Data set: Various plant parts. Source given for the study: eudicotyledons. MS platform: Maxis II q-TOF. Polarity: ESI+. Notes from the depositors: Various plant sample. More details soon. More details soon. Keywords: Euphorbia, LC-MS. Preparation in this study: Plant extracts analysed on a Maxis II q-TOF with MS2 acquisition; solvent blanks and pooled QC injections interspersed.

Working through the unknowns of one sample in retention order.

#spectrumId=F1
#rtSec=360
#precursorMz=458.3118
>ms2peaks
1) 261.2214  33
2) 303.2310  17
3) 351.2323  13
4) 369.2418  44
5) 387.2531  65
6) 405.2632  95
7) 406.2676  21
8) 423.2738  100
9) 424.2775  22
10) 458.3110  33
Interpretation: Ion C24H44NO7+, likely [M+NH4]+ of C24H40O7; structure open.
Fragment ions: 458.3110 C24H44NO7+ (precursor); 423.2738 C24H39O6+ loss of H2O + NH3; 405.2632 C24H37O5+ loss of 2 H2O + NH3; 387.2531 C24H35O4+ loss of H9NO3; 369.2418 C24H33O3+ loss of H11NO4; 261.2214 C18H29O+

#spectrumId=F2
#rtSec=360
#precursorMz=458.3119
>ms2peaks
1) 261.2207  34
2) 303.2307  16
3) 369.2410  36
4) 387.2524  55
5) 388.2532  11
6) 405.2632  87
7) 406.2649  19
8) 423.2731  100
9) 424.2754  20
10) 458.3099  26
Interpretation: Ion C24H44NO7+, likely [M+NH4]+ of C24H40O7; structure open.
Fragment ions: 458.3099 C24H44NO7+ (precursor); 423.2731 C24H39O6+ loss of H2O + NH3; 405.2632 C24H37O5+ loss of 2 H2O + NH3; 387.2524 C24H35O4+ loss of H9NO3; 369.2410 C24H33O3+ loss of H11NO4; 261.2207 C18H29O+

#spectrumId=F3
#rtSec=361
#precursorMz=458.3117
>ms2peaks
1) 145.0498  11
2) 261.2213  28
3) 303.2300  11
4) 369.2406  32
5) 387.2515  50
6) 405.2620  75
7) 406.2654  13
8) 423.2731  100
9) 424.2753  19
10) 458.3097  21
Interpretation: Ion C24H44NO7+, likely [M+NH4]+ of C24H40O7; structure open.
Fragment ions: 458.3097 C24H44NO7+ (precursor); 423.2731 C24H39O6+ loss of H2O + NH3; 405.2620 C24H37O5+ loss of 2 H2O + NH3; 387.2515 C24H35O4+ loss of H9NO3; 369.2406 C24H33O3+ loss of H11NO4; 261.2213 C18H29O+; 145.0498 C6H9O4+

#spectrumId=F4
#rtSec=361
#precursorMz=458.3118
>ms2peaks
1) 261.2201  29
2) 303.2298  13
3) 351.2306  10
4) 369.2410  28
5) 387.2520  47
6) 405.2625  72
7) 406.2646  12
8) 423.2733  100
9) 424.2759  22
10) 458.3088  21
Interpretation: Ion C24H44NO7+, likely [M+NH4]+ of C24H40O7; structure open.
Fragment ions: 458.3088 C24H44NO7+ (precursor); 423.2733 C24H39O6+ loss of H2O + NH3; 405.2625 C24H37O5+ loss of 2 H2O + NH3; 387.2520 C24H35O4+ loss of H9NO3; 369.2410 C24H33O3+ loss of H11NO4; 261.2201 C18H29O+

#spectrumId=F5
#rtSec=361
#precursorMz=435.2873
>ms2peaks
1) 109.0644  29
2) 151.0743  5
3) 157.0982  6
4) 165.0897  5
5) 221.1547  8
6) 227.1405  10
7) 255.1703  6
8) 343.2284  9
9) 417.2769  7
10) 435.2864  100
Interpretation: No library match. No confident formula. Mass differences fit H2O to 417.2769. By mass alone: 109.0644 C7H9O+.

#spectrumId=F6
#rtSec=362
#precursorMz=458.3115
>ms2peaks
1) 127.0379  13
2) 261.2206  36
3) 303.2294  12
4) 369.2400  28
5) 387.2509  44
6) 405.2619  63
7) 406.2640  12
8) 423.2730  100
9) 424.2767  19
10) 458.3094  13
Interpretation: Ion C24H44NO7+, likely [M+NH4]+ of C24H40O7; structure open.
Fragment ions: 458.3094 C24H44NO7+ (precursor); 423.2730 C24H39O6+ loss of H2O + NH3; 405.2619 C24H37O5+ loss of 2 H2O + NH3; 387.2509 C24H35O4+ loss of H9NO3; 369.2400 C24H33O3+ loss of H11NO4; 261.2206 C18H29O+; 127.0379 C6H7O3+

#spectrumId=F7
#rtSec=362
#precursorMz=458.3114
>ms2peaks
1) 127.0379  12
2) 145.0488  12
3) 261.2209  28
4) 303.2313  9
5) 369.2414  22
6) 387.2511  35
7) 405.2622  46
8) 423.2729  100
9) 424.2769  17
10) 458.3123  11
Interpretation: Ion C24H44NO7+, likely [M+NH4]+ of C24H40O7; structure open.
Fragment ions: 458.3123 C24H44NO7+ (precursor); 423.2729 C24H39O6+ loss of H2O + NH3; 405.2622 C24H37O5+ loss of 2 H2O + NH3; 387.2511 C24H35O4+ loss of H9NO3; 369.2414 C24H33O3+ loss of H11NO4; 261.2209 C18H29O+; 145.0488 C6H9O4+; 127.0379 C6H7O3+

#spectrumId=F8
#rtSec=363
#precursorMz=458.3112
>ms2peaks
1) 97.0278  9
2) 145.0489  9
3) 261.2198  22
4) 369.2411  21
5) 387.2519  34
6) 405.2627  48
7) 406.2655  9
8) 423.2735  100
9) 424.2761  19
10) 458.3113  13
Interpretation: Ion C24H44NO7+, likely [M+NH4]+ of C24H40O7; structure open.
Fragment ions: 458.3113 C24H44NO7+ (precursor); 423.2735 C24H39O6+ loss of H2O + NH3; 405.2627 C24H37O5+ loss of 2 H2O + NH3; 387.2519 C24H35O4+ loss of H9NO3; 369.2411 C24H33O3+ loss of H11NO4; 261.2198 C18H29O+; 145.0489 C6H9O4+; 97.0278 C5H5O2+

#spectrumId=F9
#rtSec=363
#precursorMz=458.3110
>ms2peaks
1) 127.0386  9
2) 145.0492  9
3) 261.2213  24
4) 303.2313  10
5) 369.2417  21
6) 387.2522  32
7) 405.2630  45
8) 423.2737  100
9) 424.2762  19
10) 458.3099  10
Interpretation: Ion C24H44NO7+, likely [M+NH4]+ of C24H40O7; structure open.
Fragment ions: 458.3099 C24H44NO7+ (precursor); 423.2737 C24H39O6+ loss of H2O + NH3; 405.2630 C24H37O5+ loss of 2 H2O + NH3; 387.2522 C24H35O4+ loss of H9NO3; 369.2417 C24H33O3+ loss of H11NO4; 261.2213 C18H29O+; 145.0492 C6H9O4+; 127.0386 C6H7O3+

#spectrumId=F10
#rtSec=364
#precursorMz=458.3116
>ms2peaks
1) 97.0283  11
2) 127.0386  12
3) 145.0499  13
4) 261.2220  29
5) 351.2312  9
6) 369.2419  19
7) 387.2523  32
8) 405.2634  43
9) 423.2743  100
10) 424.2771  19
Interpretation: Ion C24H44NO7+, likely [M+NH4]+ of C24H40O7; structure open.
Fragment ions: 423.2743 C24H39O6+ loss of H2O + NH3; 405.2634 C24H37O5+ loss of 2 H2O + NH3; 387.2523 C24H35O4+ loss of H9NO3; 369.2419 C24H33O3+ loss of H11NO4; 145.0499 C6H9O4+; 127.0386 C6H7O3+; 97.0283 C5H5O2+

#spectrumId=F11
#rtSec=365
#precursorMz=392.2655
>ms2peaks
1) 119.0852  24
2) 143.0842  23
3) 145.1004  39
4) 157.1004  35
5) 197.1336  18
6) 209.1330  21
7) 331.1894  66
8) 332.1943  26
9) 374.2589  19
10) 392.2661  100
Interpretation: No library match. No confident formula. By mass alone: 157.1004 C12H13+, 145.1004 C11H13+, 119.0852 C9H11+.

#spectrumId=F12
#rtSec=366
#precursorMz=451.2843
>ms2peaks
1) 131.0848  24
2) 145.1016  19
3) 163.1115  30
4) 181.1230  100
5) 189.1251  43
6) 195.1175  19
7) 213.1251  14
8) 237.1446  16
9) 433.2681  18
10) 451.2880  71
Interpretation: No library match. No confident formula. By mass alone: 163.1115 C11H15O+, 131.0848 C10H11+.

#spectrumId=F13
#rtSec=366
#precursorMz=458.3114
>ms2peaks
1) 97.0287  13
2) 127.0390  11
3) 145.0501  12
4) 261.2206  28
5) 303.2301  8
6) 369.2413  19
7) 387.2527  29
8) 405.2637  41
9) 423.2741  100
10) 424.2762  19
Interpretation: Ion C24H44NO7+, likely [M+NH4]+ of C24H40O7; structure open.
Fragment ions: 423.2741 C24H39O6+ loss of H2O + NH3; 405.2637 C24H37O5+ loss of 2 H2O + NH3; 387.2527 C24H35O4+ loss of H9NO3; 369.2413 C24H33O3+ loss of H11NO4; 261.2206 C18H29O+; 127.0390 C6H7O3+; 97.0287 C5H5O2+

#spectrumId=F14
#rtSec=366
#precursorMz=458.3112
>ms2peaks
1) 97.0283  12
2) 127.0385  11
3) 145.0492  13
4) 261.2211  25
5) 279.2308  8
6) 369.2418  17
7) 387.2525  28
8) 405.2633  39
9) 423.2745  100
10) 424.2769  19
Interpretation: Ion C24H44NO7+, likely [M+NH4]+ of C24H40O7; structure open.
Fragment ions: 423.2745 C24H39O6+ loss of H2O + NH3; 405.2633 C24H37O5+ loss of 2 H2O + NH3; 387.2525 C24H35O4+ loss of H9NO3; 369.2418 C24H33O3+ loss of H11NO4; 279.2308 C18H31O2+; 261.2211 C18H29O+; 145.0492 C6H9O4+; 127.0385 C6H7O3+; 97.0283 C5H5O2+

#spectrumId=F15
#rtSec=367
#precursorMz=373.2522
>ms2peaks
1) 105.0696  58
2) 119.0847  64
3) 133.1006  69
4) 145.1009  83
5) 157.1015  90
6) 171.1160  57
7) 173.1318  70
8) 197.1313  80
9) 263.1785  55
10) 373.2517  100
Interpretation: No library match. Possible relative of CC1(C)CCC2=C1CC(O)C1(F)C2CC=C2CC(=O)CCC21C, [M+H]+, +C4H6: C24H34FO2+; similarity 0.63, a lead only. No confident formula. By mass alone: 171.1160 C13H15+, 145.1009 C11H13+, 119.0847 C9H11+, 105.0696 C8H9+.

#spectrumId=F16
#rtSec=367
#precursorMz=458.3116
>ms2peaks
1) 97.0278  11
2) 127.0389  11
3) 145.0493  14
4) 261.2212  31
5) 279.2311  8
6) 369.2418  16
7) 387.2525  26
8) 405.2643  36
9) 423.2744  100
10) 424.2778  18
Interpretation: Ion C24H44NO7+, likely [M+NH4]+ of C24H40O7; structure open.
Fragment ions: 423.2744 C24H39O6+ loss of H2O + NH3; 387.2525 C24H35O4+ loss of H9NO3; 369.2418 C24H33O3+ loss of H11NO4; 279.2311 C18H31O2+; 261.2212 C18H29O+; 145.0493 C6H9O4+; 127.0389 C6H7O3+; 97.0278 C5H5O2+

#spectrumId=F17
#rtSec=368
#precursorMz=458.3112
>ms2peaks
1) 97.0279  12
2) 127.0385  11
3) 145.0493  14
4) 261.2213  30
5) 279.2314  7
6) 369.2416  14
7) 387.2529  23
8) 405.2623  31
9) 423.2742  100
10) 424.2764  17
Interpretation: Ion C24H44NO7+, likely [M+NH4]+ of C24H40O7; structure open.
Fragment ions: 423.2742 C24H39O6+ loss of H2O + NH3; 405.2623 C24H37O5+ loss of 2 H2O + NH3; 387.2529 C24H35O4+ loss of H9NO3; 369.2416 C24H33O3+ loss of H11NO4; 279.2314 C18H31O2+; 261.2213 C18H29O+; 145.0493 C6H9O4+; 127.0385 C6H7O3+; 97.0279 C5H5O2+

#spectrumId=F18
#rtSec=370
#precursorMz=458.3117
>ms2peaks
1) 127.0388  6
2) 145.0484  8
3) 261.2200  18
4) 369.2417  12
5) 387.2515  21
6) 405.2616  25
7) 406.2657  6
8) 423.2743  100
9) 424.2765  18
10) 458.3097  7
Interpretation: Ion C24H44NO7+, likely [M+NH4]+ of C24H40O7; structure open.
Fragment ions: 458.3097 C24H44NO7+ (precursor); 423.2743 C24H39O6+ loss of H2O + NH3; 405.2616 C24H37O5+ loss of 2 H2O + NH3; 387.2515 C24H35O4+ loss of H9NO3; 369.2417 C24H33O3+ loss of H11NO4; 261.2200 C18H29O+; 145.0484 C6H9O4+; 127.0388 C6H7O3+

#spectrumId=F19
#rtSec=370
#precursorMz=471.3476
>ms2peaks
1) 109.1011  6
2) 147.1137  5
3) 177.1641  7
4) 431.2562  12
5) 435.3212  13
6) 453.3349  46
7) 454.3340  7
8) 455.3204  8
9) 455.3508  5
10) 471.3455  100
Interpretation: Tentative composition C30H47O4+.
Fragment ions: 471.3455 C30H47O4+ (precursor); 453.3349 C30H45O3+ loss of H2O; 177.1641 C13H21+; 109.1011 C8H13+

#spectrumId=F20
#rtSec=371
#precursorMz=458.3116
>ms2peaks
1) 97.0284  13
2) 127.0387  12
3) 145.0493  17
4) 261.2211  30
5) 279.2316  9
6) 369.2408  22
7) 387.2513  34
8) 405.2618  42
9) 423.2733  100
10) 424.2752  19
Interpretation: Ion C24H44NO7+, likely [M+NH4]+ of C24H40O7; structure open.
Fragment ions: 423.2733 C24H39O6+ loss of H2O + NH3; 405.2618 C24H37O5+ loss of 2 H2O + NH3; 387.2513 C24H35O4+ loss of H9NO3; 369.2408 C24H33O3+ loss of H11NO4; 279.2316 C18H31O2+; 261.2211 C18H29O+; 145.0493 C6H9O4+; 127.0387 C6H7O3+; 97.0284 C5H5O2+

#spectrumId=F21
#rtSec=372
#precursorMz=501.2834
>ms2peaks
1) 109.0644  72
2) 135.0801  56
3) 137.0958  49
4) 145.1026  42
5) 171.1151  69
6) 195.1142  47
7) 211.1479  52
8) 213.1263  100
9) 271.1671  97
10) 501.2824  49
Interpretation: Tentative composition C29H41O7+.
Fragment ions: 501.2824 C29H41O7+ (precursor); 271.1671 C18H23O2+; 213.1263 C15H17O+; 211.1479 C16H19+; 137.0958 C9H13O+; 135.0801 C9H11O+; 109.0644 C7H9O+

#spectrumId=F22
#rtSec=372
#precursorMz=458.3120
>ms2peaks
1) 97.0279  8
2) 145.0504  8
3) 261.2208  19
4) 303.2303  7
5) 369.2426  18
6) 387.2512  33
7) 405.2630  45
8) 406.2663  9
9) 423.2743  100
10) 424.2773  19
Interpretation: Ion C24H44NO7+, likely [M+NH4]+ of C24H40O7; structure open.
Fragment ions: 423.2743 C24H39O6+ loss of H2O + NH3; 405.2630 C24H37O5+ loss of 2 H2O + NH3; 387.2512 C24H35O4+ loss of H9NO3; 369.2426 C24H33O3+ loss of H11NO4; 261.2208 C18H29O+; 97.0279 C5H5O2+

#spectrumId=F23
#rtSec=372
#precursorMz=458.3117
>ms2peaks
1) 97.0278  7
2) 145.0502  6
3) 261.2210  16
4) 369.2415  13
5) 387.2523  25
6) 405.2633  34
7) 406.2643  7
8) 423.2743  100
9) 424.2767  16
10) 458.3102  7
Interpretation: Ion C24H44NO7+, likely [M+NH4]+ of C24H40O7; structure open.
Fragment ions: 458.3102 C24H44NO7+ (precursor); 423.2743 C24H39O6+ loss of H2O + NH3; 405.2633 C24H37O5+ loss of 2 H2O + NH3; 387.2523 C24H35O4+ loss of H9NO3; 369.2415 C24H33O3+ loss of H11NO4; 261.2210 C18H29O+; 97.0278 C5H5O2+

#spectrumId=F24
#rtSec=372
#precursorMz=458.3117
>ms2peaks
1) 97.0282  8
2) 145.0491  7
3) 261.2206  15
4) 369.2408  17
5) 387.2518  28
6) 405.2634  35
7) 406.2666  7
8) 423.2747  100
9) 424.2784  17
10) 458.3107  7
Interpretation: Ion C24H44NO7+, likely [M+NH4]+ of C24H40O7; structure open.

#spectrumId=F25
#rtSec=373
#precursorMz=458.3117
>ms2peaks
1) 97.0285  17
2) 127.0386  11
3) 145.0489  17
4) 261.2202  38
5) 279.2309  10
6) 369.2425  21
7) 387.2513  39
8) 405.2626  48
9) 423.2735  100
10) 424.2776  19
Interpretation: Ion C24H44NO7+, likely [M+NH4]+ of C24H40O7; structure open.
Fragment ions: 423.2735 C24H39O6+ loss of H2O + NH3; 405.2626 C24H37O5+ loss of 2 H2O + NH3; 387.2513 C24H35O4+ loss of H9NO3; 369.2425 C24H33O3+ loss of H11NO4; 279.2309 C18H31O2+; 261.2202 C18H29O+; 145.0489 C6H9O4+; 127.0386 C6H7O3+; 97.0285 C5H5O2+

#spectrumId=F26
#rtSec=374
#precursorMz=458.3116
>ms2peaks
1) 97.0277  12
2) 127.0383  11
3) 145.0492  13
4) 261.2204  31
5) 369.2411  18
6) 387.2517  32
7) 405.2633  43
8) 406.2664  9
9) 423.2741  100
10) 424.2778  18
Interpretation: Ion C24H44NO7+, likely [M+NH4]+ of C24H40O7; structure open.
Fragment ions: 423.2741 C24H39O6+ loss of H2O + NH3; 405.2633 C24H37O5+ loss of 2 H2O + NH3; 387.2517 C24H35O4+ loss of H9NO3; 369.2411 C24H33O3+ loss of H11NO4; 261.2204 C18H29O+; 145.0492 C6H9O4+; 127.0383 C6H7O3+; 97.0277 C5H5O2+

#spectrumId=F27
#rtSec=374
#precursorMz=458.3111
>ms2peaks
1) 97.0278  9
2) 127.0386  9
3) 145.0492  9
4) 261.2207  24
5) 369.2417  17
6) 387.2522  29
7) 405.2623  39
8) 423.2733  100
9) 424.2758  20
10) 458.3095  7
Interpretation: Ion C24H44NO7+, likely [M+NH4]+ of C24H40O7; structure open.
Fragment ions: 458.3095 C24H44NO7+ (precursor); 423.2733 C24H39O6+ loss of H2O + NH3; 405.2623 C24H37O5+ loss of 2 H2O + NH3; 387.2522 C24H35O4+ loss of H9NO3; 369.2417 C24H33O3+ loss of H11NO4; 261.2207 C18H29O+; 145.0492 C6H9O4+; 127.0386 C6H7O3+; 97.0278 C5H5O2+

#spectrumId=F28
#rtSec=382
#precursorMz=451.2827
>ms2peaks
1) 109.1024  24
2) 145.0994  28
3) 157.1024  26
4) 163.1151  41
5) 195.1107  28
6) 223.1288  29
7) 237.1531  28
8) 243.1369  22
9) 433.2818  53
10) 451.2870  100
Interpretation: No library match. No confident formula.

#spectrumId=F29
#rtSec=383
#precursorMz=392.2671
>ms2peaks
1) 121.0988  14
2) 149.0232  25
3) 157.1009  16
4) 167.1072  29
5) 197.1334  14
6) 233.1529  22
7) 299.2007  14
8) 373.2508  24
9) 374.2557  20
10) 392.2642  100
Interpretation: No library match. No confident formula. Mass differences fit H2O to 374.2557. By mass alone: 157.1009 C12H13+.

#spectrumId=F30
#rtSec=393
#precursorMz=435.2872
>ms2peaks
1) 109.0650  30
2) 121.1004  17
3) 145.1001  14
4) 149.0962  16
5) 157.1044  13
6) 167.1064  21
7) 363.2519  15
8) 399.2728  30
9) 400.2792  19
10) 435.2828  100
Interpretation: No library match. Candidate ion formulas, none certain: C22H44O6P+ (score 0.25, explains 75%). By mass alone: 149.0962 C10H13O+, 145.1001 C11H13+, 109.0650 C7H9O+.

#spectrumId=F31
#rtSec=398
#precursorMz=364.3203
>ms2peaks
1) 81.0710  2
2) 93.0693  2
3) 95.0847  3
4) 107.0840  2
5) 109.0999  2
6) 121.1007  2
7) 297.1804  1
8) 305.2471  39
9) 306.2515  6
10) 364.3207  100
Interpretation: Ion C23H42NO2+, likely [M]+ of C23H42NO2; structure open. A better scan would help confirm this.
Fragment ions: 364.3207 C23H42NO2+ (precursor); 305.2471 C20H33O2+ loss of C3H9N; 109.0999 C8H13+; 95.0847 C7H11+; 93.0693 C7H9+

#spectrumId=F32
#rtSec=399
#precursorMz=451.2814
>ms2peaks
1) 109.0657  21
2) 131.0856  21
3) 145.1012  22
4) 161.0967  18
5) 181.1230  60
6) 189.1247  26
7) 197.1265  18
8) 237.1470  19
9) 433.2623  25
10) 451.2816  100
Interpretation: Tentative composition C27H40NaO4+. Another ion of the same compound would help confirm this.

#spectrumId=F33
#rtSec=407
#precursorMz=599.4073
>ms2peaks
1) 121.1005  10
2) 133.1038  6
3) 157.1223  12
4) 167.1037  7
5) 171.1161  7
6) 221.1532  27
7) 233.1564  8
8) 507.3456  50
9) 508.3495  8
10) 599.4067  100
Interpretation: Tentative composition C40H55O4+. Likely class: Prenol lipids. A better scan would help confirm this.
Fragment ions: 599.4067 C40H55O4+ (precursor); 507.3456 C33H47O4+ loss of C7H8; 221.1532 C14H21O2+; 171.1161 C13H15+; 157.1223 C9H17O2+

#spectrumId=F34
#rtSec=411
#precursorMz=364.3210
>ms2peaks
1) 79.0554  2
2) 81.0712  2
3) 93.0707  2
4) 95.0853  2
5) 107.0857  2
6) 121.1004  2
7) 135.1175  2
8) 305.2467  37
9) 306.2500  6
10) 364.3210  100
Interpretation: Tentative composition C23H42NO2+. A better scan would help confirm this.
Fragment ions: 364.3210 C23H42NO2+ (precursor); 305.2467 C20H33O2+ loss of C3H9N; 107.0857 C8H11+; 95.0853 C7H11+
